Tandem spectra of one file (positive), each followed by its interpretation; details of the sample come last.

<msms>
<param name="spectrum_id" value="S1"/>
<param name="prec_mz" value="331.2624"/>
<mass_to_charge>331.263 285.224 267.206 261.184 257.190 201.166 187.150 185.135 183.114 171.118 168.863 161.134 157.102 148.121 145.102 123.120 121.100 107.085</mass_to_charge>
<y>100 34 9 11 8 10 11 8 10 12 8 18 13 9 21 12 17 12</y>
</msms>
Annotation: Tentatively the lipid FA 20:5 ethyl ester (C22H34O2, [M+H]+). Confidence 0.57. Retention time: 641 s.
Annotated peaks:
331.263 C22H35O2+ (precursor)
285.224 C20H29O+ (loss of C2H6O)
261.184 C17H25O2+ (loss of C5H10)
257.190 C18H25O+ (loss of C4H10O)
201.166 C15H21+
187.150 C14H19+
171.118 C13H15+
161.134 C12H17+
157.102 C12H13+
145.102 C11H13+
121.100 C9H13+
107.085 C8H11+

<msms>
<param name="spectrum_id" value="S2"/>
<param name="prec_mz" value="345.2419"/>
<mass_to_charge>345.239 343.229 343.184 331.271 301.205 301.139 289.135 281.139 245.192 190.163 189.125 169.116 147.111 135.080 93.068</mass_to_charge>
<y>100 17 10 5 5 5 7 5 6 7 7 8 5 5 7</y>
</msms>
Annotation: Ion formula probably C22H33O3+. Retention time: 558 s.

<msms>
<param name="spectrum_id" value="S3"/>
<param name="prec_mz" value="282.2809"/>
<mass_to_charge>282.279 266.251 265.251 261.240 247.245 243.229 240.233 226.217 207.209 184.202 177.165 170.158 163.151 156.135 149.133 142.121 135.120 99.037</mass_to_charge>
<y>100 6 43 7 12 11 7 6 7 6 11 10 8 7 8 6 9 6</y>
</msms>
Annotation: Likely formula C18H35NO ([M+H]+, ion C18H36NO+). Retention time: 564 s.

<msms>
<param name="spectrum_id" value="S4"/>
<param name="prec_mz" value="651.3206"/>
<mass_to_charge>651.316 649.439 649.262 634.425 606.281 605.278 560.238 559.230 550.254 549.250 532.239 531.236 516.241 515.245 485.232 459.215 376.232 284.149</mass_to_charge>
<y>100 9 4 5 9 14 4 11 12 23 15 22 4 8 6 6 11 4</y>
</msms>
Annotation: Likely formula C38H42N4O6 ([M+H]+, ion C38H43N4O6+). This scan alone may not settle the call. Confidence 0.83. Retention time: 640 s.
Annotated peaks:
651.316 C38H43N4O6+ (precursor)
605.278 C36H37N4O5+ (loss of C2H6O)
560.238 C36H34NO5+ (loss of C2H9N3O)
549.250 C33H33N4O4+
531.236 C33H31N4O3+
284.149 C14H22NO5+

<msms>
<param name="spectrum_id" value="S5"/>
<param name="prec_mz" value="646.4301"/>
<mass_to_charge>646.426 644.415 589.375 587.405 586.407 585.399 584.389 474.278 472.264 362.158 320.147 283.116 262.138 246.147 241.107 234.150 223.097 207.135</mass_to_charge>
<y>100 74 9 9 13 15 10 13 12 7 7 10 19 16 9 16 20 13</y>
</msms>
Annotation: Ion formula probably C35H61NNaO8+. This scan alone may not settle the call. Confidence 0.69. Retention time: 665 s.
Annotated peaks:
646.426 C35H61NNaO8+ (precursor)
589.375 C32H54NaO8+ (loss of C3H7N)
586.407 C33H57NNaO6+ (loss of C2H4O2)
474.278 C25H41NNaO6+
472.264 C25H39NNaO6+
362.158 C17H25NNaO6+
262.138 C13H21NNaO3+
234.150 C14H20NO2+
207.135 C11H20NaO2+

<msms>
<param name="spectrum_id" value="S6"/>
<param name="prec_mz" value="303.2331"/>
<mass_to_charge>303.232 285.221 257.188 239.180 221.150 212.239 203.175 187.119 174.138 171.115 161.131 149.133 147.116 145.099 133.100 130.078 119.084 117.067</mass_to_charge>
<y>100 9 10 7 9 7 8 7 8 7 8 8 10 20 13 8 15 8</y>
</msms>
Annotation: Composition C20H31O2+; not identified further. Confidence 0.99. Retention time: 530 s.
Annotated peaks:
303.232 C20H31O2+ (precursor)
285.221 C20H29O+ (loss of H2O)
257.188 C18H25O+ (loss of C2H6O)
239.180 C18H23+ (loss of C2H8O2)
161.131 C12H17+
149.133 C11H17+
147.116 C11H15+
133.100 C10H13+
119.084 C9H11+

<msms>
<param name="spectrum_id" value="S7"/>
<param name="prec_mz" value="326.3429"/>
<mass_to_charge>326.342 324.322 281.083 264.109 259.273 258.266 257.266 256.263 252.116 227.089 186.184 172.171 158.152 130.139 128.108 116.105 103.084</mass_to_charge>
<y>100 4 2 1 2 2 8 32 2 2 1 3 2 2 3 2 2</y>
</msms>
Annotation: Likely formula C21H43NO ([M+H]+, ion C21H44NO+). Class: Fatty Acyls. Confidence 0.94. Retention time: 662 s.
Candidates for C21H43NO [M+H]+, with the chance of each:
amylamine-C16:0, CCCCCCCCCCCCCCCC(=O)NCCCCC: 0.16
N-(3-methylbutyl)hexadecanamide, CCCCCCCCCCCCCCCC(=O)NCCC(C)C: 0.10
CCCCCCCCCCCCCCCC(=O)NCC(C)CC (in silico): 0.06
other: 0.68
Annotated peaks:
326.342 C21H44NO+ (precursor)
256.263 C16H34NO+ (loss of C5H10)
186.184 C11H24NO+
172.171 C10H22NO+
128.108 C7H14NO+

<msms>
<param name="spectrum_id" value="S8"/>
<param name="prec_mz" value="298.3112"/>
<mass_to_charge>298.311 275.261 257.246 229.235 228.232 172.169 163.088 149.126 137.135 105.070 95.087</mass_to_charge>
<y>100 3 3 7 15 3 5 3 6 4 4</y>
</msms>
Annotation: [M+H]+ of C19H39NO; a weak lead is amylamine-C14:0, CCCCCCCCCCCCCC(=O)NCCCCC or something close to it. Retention time: 603 s.

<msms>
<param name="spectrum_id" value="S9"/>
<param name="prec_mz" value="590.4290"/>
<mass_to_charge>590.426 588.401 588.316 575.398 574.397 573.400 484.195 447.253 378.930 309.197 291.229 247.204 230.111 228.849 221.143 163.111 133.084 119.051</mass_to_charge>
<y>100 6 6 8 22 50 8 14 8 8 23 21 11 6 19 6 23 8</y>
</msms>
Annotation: Ion formula probably C31H60NO9+. Confidence 0.75. Retention time: 462 s.
Annotated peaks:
590.426 C31H60NO9+ (precursor)
574.397 C30H56NO9+ (loss of CH4)
573.400 C31H57O9+ (loss of NH3)
291.229 C19H31O2+
247.204 C17H27O+
163.111 C11H15O+

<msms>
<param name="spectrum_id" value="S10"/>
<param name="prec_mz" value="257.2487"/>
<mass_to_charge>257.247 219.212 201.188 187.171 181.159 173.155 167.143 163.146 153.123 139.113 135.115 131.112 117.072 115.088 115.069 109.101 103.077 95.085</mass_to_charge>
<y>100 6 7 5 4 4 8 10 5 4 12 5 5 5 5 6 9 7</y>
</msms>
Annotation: Ion formula probably C16H33O2+. This scan alone may not settle the call. Retention time: 607 s.

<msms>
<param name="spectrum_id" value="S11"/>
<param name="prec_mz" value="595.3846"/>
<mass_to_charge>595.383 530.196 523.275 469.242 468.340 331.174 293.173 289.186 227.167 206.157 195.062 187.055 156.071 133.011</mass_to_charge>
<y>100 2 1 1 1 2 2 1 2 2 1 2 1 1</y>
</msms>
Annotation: Tentatively CCCCCCCCCc1ccc(OCCOCCOCCOCCOCCOCCOCCOCCO)cc1 (C31H56O9, [M+Na]+). Another ion of the same compound would help confirm this. Confidence 0.55. Retention time: 469 s.
Annotated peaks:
595.383 C31H56NaO9+ (precursor)
469.242 C22H38NaO9+
227.167 C13H23O3+
195.062 C8H12NaO4+

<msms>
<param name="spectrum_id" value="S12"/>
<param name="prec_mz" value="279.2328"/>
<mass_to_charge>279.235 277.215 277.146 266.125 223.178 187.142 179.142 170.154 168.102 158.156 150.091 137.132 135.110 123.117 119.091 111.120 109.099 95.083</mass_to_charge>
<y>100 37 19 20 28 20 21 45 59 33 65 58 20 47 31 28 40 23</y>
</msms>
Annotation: Composition C18H31O2+; not identified further. This scan alone may not settle the call. Much of the strong signal is not assigned to this ion. Retention time: 533 s.

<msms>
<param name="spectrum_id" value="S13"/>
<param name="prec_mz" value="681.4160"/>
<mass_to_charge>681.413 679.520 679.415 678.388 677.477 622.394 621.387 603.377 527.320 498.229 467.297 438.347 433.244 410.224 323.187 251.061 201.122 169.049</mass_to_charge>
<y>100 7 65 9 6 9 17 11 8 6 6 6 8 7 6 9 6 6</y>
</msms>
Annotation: Composition C42H58NaO6+; not identified further. Another ion of the same compound would help confirm this. Retention time: 575 s.

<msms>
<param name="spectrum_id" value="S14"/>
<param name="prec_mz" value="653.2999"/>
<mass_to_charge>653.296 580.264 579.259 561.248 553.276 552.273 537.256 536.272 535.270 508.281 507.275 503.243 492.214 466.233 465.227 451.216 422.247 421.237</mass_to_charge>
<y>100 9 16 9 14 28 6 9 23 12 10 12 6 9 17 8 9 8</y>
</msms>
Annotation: Likely formula C37H40N4O7 ([M+H]+, ion C37H41N4O7+). Confidence 0.81. Retention time: 653 s.
Annotated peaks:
653.296 C37H41N4O7+ (precursor)
580.264 C36H38NO6+ (loss of CH3N3O)
579.259 C34H35N4O5+ (loss of C3H6O2)
561.248 C34H33N4O4+ (loss of C3H8O3)

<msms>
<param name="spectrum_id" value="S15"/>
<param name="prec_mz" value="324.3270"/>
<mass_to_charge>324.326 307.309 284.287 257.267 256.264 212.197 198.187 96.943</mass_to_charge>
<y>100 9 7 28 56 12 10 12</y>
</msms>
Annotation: Likely formula C21H41NO ([M+H]+, ion C21H42NO+). Retention time: 661 s.

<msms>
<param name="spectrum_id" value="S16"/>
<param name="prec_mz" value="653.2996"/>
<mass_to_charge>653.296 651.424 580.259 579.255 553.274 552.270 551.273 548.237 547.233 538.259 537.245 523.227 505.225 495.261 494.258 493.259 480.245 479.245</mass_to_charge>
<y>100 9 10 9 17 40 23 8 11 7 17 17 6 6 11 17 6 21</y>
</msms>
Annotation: Likely formula C37H40N4O7 ([M+H]+, ion C37H41N4O7+). This scan alone may not settle the call. Confidence 0.77. Retention time: 615 s.
Annotated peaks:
653.296 C37H41N4O7+ (precursor)
548.237 C30H34N3O7+
547.233 C33H31N4O4+
537.245 C32H33N4O4+
523.227 C32H31N2O5+

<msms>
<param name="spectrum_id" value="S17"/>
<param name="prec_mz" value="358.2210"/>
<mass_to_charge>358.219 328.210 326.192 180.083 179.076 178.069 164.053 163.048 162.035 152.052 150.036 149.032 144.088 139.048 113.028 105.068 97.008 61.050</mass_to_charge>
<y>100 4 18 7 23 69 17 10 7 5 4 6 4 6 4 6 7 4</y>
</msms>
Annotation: Ion formula probably C22H32NOS+. Confidence 0.56. Retention time: 591 s.
Candidates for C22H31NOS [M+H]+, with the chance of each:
C=CCC(CCC=CC=CCCC=Cc1csc(C2CC2C)n1)OC (in silico): 0.12
other: 0.88
Annotated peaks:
358.219 C22H32NOS+ (precursor)
328.210 C21H30NS+ (loss of CH2O)
326.192 C21H28NS+ (loss of CH4O)
178.069 C10H12NS+
164.053 C9H10NS+
152.052 C8H10NS+
150.036 C8H8NS+
105.068 C8H9+

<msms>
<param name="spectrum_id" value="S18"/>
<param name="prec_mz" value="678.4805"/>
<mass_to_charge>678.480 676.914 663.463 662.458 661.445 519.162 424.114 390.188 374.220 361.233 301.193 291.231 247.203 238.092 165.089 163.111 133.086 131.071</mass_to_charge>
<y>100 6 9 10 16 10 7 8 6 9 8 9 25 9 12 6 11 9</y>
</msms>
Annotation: Ion formula probably C35H68NO11+. Confidence 0.73. Retention time: 456 s.
Annotated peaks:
678.480 C35H68NO11+ (precursor)
661.445 C35H65O11+ (loss of NH3)
374.220 C18H32NO7+
301.193 C23H25+
291.231 C19H31O2+
247.203 C17H27O+
238.092 C8H16NO7+
163.111 C11H15O+
133.086 C6H13O3+
131.071 C6H11O3+

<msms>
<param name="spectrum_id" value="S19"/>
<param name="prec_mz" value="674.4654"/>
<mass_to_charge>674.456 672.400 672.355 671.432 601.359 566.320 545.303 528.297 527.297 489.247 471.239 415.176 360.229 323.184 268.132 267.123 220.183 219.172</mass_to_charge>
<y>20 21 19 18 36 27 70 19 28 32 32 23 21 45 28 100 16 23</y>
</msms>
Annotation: Ion formula probably C39H64NO8+. Another ion of the same compound would help confirm this. Retention time: 583 s.

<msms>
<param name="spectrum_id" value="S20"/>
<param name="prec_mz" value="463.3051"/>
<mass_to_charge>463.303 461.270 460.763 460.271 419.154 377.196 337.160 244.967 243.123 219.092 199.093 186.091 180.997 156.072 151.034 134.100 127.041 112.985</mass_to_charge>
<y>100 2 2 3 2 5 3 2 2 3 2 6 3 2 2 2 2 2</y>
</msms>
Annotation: [M+H]+ of C27H42O6, probably C=CC(=C)CCC1(C)C(C)CC(OC)C23C(=CC(OC(=O)C(C)CC)CC12)C(OC)OC3O. Retention time: 459 s.

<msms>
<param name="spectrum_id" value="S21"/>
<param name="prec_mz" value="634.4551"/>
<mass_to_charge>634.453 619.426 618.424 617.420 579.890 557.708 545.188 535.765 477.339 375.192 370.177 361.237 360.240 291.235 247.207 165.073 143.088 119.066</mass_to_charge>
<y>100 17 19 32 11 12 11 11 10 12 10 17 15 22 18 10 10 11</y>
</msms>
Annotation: Ion formula probably C33H64NO10+. This scan alone may not settle the call. Confidence 0.85. Retention time: 459 s.
Annotated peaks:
634.453 C33H64NO10+ (precursor)
618.424 C32H60NO10+ (loss of CH4)
617.420 C33H61O10+ (loss of NH3)
477.339 C25H49O8+
360.240 C18H34NO6+
291.235 C19H31O2+
247.207 C17H27O+

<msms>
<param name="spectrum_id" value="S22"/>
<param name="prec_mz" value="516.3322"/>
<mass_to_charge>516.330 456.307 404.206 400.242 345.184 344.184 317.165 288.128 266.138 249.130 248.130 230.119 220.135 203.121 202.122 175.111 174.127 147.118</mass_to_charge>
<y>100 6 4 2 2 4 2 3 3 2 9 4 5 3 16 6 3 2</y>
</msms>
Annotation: Likely formula C28H47NO6 ([M+Na]+, ion C28H47NNaO6+). This scan alone may not settle the call. Confidence 0.86. Retention time: 613 s.
Annotated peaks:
516.330 C28H47NNaO6+ (precursor)
456.307 C26H43NNaO4+ (loss of C2H4O2)
404.206 C20H31NNaO6+
400.242 C22H35NNaO4+
344.184 C18H27NNaO4+
248.130 C14H18NO3+
230.119 C14H16NO2+
220.135 C13H18NO2+
147.118 C11H15+

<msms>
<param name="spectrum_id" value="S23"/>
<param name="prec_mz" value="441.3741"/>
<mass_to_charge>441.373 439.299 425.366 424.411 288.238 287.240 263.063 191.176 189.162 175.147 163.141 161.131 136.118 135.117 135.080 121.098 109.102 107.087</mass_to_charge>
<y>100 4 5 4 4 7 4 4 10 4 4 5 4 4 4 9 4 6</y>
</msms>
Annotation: Composition C30H49O2+; not identified further. Retention time: 651 s.

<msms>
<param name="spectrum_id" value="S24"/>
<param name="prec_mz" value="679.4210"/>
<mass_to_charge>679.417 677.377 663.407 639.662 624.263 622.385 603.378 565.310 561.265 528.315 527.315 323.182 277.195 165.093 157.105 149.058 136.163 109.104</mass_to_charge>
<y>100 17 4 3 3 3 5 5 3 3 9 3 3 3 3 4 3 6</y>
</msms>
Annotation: Ion formula probably C39H60NaO8+. Another ion of the same compound would help confirm this. Retention time: 578 s.

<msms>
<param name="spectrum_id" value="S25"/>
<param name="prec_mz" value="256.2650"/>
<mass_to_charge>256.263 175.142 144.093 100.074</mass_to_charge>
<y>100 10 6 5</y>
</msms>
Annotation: Ion formula probably C16H34NO+. This scan alone may not settle the call. Retention time: 546 s.

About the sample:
Sample origin: Cyanobacteria
Acquired on: maXis
Preparation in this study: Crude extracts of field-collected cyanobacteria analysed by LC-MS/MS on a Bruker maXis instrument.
Method: maXis LC-MS/MS
Material: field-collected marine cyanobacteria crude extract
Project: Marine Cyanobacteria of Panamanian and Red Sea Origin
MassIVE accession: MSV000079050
